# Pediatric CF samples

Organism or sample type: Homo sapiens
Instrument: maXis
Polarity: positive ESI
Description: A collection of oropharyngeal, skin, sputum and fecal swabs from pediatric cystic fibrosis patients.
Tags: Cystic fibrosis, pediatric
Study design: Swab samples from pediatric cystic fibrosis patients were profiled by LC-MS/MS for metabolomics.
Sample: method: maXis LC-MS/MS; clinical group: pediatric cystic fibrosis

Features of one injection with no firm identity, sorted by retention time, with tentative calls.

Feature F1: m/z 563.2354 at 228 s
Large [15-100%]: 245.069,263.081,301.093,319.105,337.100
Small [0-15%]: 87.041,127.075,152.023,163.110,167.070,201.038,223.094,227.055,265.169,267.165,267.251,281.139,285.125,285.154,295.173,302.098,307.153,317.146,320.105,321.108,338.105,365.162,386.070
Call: Small ions: 167.070 C9H11O3+, 127.075 C7H11O2+.

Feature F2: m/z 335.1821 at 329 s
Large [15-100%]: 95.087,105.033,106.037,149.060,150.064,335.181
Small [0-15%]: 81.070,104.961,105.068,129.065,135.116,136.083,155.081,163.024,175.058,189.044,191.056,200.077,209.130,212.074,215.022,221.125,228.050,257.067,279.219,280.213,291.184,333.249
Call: Small ions: 155.081 C7H11N2O2+, 135.116 C10H15+, 129.065 C5H9N2O2+, 81.070 C6H9+.

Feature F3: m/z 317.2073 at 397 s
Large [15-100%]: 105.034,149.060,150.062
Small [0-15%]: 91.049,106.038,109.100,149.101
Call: Formula candidates: C18H30NaO3+ (55% of fragment height). Small ions: 109.100 C8H13+.

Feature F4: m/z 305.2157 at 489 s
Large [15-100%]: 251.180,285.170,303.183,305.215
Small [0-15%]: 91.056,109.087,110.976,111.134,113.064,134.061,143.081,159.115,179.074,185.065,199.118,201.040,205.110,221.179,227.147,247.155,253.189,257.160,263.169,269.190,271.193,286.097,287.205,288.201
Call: Neutral losses: H2O to 287.205, C3H6 to 263.169.

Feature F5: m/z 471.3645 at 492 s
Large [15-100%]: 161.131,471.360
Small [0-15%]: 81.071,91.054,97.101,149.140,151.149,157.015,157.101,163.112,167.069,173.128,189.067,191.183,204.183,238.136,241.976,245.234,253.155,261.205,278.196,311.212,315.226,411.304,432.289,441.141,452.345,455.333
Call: Small ions: 163.112 C11H15O+, 157.101 C12H13+, 149.140 C5H17N4O+, 97.101 C7H13+, 91.054 C7H7+. Often a marker: 91.054 (benzyl or tropylium); isomers are possible.

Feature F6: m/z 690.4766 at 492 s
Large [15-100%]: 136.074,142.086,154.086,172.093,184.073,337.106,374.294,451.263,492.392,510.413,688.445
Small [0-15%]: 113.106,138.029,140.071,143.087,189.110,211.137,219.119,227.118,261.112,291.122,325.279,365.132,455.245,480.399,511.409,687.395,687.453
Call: Neutral losses: C6H12O6 to 510.413. Small ions: 154.086 C8H12NO2+, 142.086 C7H12NO2+, 140.071 C7H10NO2+, 138.029 C5H4N3O2+, 113.106 C6H13N2+.

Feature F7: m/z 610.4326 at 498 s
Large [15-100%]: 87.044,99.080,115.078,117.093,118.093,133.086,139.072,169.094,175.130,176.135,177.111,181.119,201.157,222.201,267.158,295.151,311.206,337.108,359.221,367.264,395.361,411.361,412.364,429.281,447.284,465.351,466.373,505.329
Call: Small ions: 133.086 C6H13O3+, 99.080 C6H11O+, 87.044 C4H7O2+. Often a marker: 133.086 (polyethylene glycol unit); isomers are possible.

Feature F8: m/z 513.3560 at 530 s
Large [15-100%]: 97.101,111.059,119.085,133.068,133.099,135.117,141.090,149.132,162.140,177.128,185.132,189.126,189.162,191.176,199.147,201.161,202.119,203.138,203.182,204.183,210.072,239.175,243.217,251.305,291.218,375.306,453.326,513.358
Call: Best ion formula, uncertain: C32H49O5+.

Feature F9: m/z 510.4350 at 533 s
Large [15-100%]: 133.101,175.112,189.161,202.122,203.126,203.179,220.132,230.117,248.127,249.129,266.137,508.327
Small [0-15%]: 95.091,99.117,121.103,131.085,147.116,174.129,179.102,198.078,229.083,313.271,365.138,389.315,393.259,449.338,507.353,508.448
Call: Small ions: 147.116 C11H15+, 133.101 C10H13+, 131.085 C10H11+.

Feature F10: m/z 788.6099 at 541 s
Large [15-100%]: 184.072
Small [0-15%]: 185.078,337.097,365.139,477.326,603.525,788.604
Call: A weak lead: PC 36:1, C44H86NO8P, [M+H]+. A better scan would help confirm this.
Peak formulas, by exact mass: m/z 184.072 C5H15NO4P+

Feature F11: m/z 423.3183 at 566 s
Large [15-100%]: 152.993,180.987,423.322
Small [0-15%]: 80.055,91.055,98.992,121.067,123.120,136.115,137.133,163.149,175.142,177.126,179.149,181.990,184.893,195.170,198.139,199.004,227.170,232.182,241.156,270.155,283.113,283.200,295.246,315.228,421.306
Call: Small ions: 137.133 C10H17+, 91.055 C7H7+. Often a marker: 91.055 (benzyl or tropylium); isomers are possible.

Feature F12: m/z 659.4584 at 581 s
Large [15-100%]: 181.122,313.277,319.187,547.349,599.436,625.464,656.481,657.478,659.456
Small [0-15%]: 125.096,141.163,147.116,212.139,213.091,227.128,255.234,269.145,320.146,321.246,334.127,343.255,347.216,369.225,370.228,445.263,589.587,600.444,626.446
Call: Neutral losses: C2H4O2 to 599.436. Small ions: 147.116 C11H15+, 141.163 C10H21+, 125.096 C8H13O+.

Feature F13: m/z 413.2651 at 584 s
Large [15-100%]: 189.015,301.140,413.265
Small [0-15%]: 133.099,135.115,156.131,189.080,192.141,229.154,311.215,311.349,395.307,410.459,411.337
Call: [M+Na]+ of C24H38O4; a weak lead is Dioctyl Phthalate, CCCCCCCCOC(=O)c1ccccc1C(=O)OCCCCCCCC or something close to it. Class: Benzene and substituted derivatives.
Peak formulas, by exact mass: m/z 189.015 C8H6NaO4+; m/z 229.154 C14H22NaO+ loss of C10H16O3; m/z 301.140 C16H22NaO4+ loss of C8H16; m/z 413.265 C24H38NaO4+ precursor
Candidates for C24H38O4 [M+Na]+, with the chance of each: Dioctyl Phthalate, CCCCCCCCOC(=O)c1ccccc1C(=O)OCCCCCCCC: 0.44; Diisooctyl phthalate, CC(C)CCCCCOC(=O)c1ccccc1C(=O)OCCCCCC(C)C: 0.13; not listed: 0.43

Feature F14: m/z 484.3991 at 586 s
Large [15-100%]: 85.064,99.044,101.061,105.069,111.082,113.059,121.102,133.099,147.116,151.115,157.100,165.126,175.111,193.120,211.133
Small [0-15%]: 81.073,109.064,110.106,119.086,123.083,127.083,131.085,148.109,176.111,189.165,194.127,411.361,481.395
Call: Best ion formula, uncertain: C28H54NO5+. A better scan would help confirm this.
Peak formulas, by exact mass: m/z 85.064 C5H9O+; m/z 99.044 C5H7O2+; m/z 105.069 C8H9+; m/z 109.064 C7H9O+; m/z 113.059 C6H9O2+; m/z 131.085 C10H11+; m/z 147.116 C11H15+; m/z 157.100 C12H13+; m/z 175.111 C12H15O+; m/z 211.133 C12H19O3+

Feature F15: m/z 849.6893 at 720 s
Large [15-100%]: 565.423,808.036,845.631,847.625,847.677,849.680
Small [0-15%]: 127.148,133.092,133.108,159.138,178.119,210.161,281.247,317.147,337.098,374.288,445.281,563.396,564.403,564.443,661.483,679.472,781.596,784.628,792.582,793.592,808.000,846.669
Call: Small ions: 159.138 C9H19O2+, 127.148 C9H19+.

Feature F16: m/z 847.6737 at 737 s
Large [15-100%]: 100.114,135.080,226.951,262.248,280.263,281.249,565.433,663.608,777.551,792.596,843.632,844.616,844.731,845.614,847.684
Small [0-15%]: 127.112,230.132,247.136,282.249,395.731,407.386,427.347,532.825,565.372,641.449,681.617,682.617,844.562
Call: Small ions: 135.080 C9H11O+, 127.112 C8H15O+.

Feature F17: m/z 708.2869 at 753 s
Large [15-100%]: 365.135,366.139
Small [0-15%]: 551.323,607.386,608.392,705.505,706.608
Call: Best ion formula, uncertain: C40H44NaO10+. What was isolated is the M+1 isotope of that ion.

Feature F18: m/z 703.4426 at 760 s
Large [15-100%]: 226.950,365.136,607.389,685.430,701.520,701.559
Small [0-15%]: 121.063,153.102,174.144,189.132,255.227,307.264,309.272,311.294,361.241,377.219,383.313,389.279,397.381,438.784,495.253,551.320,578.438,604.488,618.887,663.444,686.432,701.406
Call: Neutral losses: H2O to 685.430. Small ions: 153.102 C8H13N2O+.
